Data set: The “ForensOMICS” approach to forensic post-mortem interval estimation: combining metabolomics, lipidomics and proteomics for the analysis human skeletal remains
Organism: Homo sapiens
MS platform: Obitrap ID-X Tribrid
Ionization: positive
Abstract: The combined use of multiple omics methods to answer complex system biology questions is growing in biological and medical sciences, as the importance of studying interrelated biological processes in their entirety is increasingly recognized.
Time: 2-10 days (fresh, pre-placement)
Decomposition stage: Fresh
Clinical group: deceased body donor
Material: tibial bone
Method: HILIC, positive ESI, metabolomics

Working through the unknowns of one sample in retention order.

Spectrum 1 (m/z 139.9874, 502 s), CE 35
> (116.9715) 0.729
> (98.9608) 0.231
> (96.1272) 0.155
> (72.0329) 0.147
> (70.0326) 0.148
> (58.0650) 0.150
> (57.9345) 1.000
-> Reads as inorganic or metal-containing ion. Estimated probability 0.80.

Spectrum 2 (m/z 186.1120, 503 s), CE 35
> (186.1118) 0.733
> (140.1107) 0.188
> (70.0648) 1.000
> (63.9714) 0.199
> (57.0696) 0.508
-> C9H16NO3+; most likely C9H15NO3 as [M+H]+. No structure assigned. Estimated probability 0.74. The spectrum may be mixed.
Peaks: 57.0696 = C4H9+; 70.0648 = C4H8N+; 186.1118 = C9H16NO3+ (precursor)

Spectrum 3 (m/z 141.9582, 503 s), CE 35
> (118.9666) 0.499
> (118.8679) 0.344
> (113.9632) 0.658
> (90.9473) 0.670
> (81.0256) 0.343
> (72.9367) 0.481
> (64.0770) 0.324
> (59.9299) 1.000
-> Reads as inorganic or metal-containing ion. Estimated probability 0.80.
